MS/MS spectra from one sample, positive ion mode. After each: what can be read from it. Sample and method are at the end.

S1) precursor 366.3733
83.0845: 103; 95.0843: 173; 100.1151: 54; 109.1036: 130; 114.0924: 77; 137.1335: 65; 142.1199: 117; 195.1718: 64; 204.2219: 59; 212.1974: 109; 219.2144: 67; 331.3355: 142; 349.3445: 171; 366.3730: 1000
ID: Ion formula probably C24H48NO+. Retention 8.0 min.

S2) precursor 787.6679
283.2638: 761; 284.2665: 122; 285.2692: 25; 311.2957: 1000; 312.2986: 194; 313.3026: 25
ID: Tentatively CCCCCCCCCCCCCCCCCC(=O)OCCOCCOCCOCCOCCOCCOC(=O)CCCCCCCCCCCCCCC or a related isomer (C46H90O9, [M+H]+). Retention 8.1 min.
Ranked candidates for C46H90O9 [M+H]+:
  CCCCCCCCCCCCCCCCCC(=O)OCCOCCOCCOCCOCCOCCOC(=O)CCCCCCCCCCCCCCC, p=65%
  something else, p=35%

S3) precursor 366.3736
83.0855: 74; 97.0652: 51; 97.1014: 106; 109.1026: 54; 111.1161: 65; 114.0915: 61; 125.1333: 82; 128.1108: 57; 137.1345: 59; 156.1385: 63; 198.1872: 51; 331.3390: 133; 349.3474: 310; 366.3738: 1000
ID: Tentatively the lipid FA 24:1 amide (C24H47NO, [M+H]+). Retention 8.1 min.

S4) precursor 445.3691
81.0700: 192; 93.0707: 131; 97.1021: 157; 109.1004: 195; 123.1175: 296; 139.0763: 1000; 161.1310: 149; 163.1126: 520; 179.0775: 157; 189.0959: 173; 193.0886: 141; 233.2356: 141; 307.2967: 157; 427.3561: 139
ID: Ion formula probably C29H49O3+. Retention 8.1 min.

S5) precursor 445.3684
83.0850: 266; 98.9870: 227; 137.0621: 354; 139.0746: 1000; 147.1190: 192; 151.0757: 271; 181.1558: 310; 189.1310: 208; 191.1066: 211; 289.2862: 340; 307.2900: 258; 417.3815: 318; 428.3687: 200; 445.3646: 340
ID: Ion formula probably C29H49O3+. Retention 8.1 min.

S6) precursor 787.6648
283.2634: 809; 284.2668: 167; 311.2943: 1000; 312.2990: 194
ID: Fragments: 311.2943 C20H39O2+, 283.2634 C18H35O2+. Tentatively CCCCCCCCCCCCCCCCCC(=O)OCCOCCOCCOCCOCCOCCOC(=O)CCCCCCCCCCCCCCC or a related isomer (C46H90O9, [M+H]+). Retention 8.1 min.
Ranked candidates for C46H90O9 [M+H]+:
  CCCCCCCCCCCCCCCCCC(=O)OCCOCCOCCOCCOCCOCCOC(=O)CCCCCCCCCCCCCCC, p=65%
  something else, p=35%

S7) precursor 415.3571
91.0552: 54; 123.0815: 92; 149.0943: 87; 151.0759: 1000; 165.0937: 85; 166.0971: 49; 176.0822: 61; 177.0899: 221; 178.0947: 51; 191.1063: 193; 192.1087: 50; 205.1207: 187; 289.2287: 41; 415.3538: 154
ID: Ion formula probably C28H47O2+. This scan alone may not settle the call. Retention 8.1 min.
Ranked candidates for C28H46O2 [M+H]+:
  CC(=CCCC1(C)CCc2cc(O)c(C)c(C)c2O1)CCCC(C)CCCC(C)C, p=11%
  CC(C)=CCCC(C)CCCC(C)CCCC1(C)CCc2cc(O)c(C)c(C)c2O1, p=11%
  CC(=CCCC(C)CCCC1(C)CCc2cc(O)c(C)c(C)c2O1)CCCC(C)C, p=11%
  CC(=CCCC(C)CCCC1(C)CCc2c(C)c(O)cc(C)c2O1)CCCC(C)C, p=6%
  dehydro-gamma-tocopherol, Cc1c(O)cc2c(c1C)OC(C)(CCCC(C)CCCC(C)CCCC(C)C)C=C2, p=5%
  something else, p=56%

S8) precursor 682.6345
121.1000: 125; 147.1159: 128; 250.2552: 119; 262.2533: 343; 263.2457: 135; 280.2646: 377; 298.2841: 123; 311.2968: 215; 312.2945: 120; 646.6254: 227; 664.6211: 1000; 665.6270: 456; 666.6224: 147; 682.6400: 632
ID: Ion formula probably C42H84NO5+. Retention 8.2 min.

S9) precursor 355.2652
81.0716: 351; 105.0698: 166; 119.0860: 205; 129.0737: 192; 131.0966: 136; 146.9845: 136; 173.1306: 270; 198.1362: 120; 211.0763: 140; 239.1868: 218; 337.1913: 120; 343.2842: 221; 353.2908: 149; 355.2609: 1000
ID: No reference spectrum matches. No confident formula. Low-mass fragments fit 119.0860 C9H11+, 105.0698 C8H9+. Retention 8.2 min.

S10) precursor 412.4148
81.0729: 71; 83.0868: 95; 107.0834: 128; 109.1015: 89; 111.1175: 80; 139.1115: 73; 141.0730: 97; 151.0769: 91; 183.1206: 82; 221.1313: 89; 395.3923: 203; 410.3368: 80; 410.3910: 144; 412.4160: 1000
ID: The ion is C26H54NO2+. This scan alone may not settle the call. Retention 8.2 min.

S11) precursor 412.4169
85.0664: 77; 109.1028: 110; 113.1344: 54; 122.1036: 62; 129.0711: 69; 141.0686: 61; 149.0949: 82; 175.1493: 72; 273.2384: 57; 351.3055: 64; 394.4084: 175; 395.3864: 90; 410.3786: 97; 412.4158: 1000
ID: Ion formula probably C26H54NO2+. This scan alone may not settle the call. Retention 8.2 min.

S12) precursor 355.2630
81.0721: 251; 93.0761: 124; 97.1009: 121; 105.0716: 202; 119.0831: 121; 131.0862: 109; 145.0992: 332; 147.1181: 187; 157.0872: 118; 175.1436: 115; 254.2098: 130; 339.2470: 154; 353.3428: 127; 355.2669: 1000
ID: The ion is C24H35O2+. This scan alone may not settle the call. Much of the strong signal is not assigned to this ion. Retention 8.2 min.

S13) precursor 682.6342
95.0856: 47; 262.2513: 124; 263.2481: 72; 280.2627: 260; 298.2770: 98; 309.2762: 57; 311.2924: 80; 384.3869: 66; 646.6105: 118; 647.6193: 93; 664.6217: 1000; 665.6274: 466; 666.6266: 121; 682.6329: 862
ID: The ion is C42H84NO5+. This scan alone may not settle the call. Retention 8.3 min.

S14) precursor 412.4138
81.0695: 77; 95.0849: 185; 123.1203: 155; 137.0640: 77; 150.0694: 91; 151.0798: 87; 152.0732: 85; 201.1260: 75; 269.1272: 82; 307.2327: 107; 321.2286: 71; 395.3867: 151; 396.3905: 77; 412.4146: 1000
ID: Ion formula probably C26H54NO2+. This scan alone may not settle the call. Retention 8.3 min.

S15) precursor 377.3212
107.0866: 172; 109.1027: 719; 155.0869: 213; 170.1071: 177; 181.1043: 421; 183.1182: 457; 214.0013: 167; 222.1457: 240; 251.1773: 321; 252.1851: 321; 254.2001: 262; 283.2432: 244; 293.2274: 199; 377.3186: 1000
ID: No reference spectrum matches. No confident formula. Low-mass fragments fit 155.0869 C12H11+, 107.0866 C8H11+. Retention 8.3 min.

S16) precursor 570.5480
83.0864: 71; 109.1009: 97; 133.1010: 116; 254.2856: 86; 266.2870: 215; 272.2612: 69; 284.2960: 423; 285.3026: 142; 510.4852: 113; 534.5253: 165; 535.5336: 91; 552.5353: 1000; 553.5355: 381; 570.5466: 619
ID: Assigned ions: 552.5353 C35H70NO3+, 534.5253 C35H68NO2+, 284.2960 C18H38NO+, 266.2870 C18H36N+. Tentatively the lipid Cer 35:0;O3 (C35H71NO4, [M+H]+). Retention 8.3 min.

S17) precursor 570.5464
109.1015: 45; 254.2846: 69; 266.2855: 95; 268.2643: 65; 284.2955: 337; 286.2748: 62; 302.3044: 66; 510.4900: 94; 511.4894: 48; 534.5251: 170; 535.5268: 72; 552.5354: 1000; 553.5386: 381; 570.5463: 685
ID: Tentatively the lipid Cer 35:0;O3 (C35H71NO4, [M+H]+). Retention 8.3 min.

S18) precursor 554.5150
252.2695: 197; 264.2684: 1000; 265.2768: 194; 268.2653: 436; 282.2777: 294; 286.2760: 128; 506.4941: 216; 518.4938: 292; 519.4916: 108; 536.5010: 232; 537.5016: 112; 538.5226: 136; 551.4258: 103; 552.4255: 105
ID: Peaks explained: 518.4938 C34H64NO2+, 268.2653 C17H34NO+, 264.2684 C18H34N+. Ion C34H68NO4+, likely [M+H]+ of C34H67NO4; structure open. Class: Sphingolipids. Retention 8.3 min.

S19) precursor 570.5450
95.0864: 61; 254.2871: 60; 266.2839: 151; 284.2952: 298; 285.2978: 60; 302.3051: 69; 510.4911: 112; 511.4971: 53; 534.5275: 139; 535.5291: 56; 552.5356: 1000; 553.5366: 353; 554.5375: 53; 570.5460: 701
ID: Main product ions: 552.5356 C35H70NO3+, 534.5275 C35H68NO2+, 284.2952 C18H38NO+, 266.2839 C18H36N+. Tentatively the lipid Cer 35:0;O3 (C35H71NO4, [M+H]+). Retention 8.4 min.

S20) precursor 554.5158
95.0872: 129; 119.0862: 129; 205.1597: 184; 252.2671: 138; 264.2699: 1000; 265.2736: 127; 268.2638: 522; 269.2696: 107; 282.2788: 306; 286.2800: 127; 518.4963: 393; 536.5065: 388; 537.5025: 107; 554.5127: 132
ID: Ion C34H68NO4+, likely [M+H]+ of C34H67NO4; structure open. Retention 8.4 min.

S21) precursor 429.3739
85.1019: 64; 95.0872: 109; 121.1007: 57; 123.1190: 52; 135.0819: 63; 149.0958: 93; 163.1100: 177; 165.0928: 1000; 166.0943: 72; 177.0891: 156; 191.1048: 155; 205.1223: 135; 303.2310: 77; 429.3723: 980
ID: The ion is C29H49O2+. This scan alone may not settle the call. Much of the strong signal is not assigned to this ion. Retention 8.4 min.

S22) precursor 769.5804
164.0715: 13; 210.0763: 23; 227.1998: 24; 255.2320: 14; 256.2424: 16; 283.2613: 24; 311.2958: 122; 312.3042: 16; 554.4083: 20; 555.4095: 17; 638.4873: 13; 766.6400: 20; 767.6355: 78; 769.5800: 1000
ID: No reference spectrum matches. No confident formula. Retention 8.5 min.

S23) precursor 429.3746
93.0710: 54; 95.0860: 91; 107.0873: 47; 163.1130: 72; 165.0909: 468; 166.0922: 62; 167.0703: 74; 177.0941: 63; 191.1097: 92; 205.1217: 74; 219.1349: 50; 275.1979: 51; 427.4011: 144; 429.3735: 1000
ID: Ion formula probably C29H49O2+. Retention 8.5 min.

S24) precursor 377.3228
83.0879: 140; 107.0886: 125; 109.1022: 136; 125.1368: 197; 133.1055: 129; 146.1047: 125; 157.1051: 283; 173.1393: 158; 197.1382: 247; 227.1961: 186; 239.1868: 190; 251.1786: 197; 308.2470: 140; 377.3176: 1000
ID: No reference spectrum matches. No confident formula. Low-mass fragments fit 109.1022 C8H13+. Retention 8.6 min.

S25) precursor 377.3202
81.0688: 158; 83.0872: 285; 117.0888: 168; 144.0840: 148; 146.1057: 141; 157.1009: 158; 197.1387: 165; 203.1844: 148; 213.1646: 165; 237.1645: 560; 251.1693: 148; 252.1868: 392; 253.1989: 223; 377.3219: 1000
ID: Ion formula probably C28H41+. Retention 8.6 min.

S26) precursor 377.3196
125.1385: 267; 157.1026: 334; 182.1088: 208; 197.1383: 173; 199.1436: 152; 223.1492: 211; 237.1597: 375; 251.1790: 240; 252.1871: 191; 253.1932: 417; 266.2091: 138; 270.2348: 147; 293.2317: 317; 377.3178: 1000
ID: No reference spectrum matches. No confident formula. Low-mass fragments fit 157.1026 C12H13+. Retention 8.6 min.

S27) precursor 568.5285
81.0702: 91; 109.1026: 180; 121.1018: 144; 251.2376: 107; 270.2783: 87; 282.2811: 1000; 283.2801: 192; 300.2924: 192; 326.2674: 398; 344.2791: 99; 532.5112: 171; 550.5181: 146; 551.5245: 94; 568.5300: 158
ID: Ion C35H70NO4+, likely [M+H]+ of C35H69NO4; structure open. Retention 8.6 min.

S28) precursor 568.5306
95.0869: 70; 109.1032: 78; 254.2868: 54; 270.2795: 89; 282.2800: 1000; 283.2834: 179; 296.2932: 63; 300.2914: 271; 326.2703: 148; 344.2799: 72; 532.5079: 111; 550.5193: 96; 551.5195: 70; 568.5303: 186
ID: Ion C35H70NO4+, likely [M+H]+ of C35H69NO4; structure open. Retention 8.6 min.

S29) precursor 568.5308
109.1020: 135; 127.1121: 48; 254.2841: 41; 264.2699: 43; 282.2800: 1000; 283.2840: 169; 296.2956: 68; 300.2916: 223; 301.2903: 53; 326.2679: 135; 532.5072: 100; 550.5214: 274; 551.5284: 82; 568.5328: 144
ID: Ion C35H70NO4+, likely [M+H]+ of C35H69NO4; structure open. Retention 8.7 min.

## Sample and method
Organism or sample type: Homo sapiens
Acquired on: maXis
Method: RP C18 LC-MS/MS positive, maXis qTOF
Extract: 90% ethanol
Material: feces (swab extract)
Title: AMG 500 antibiotics 09222016
Accession: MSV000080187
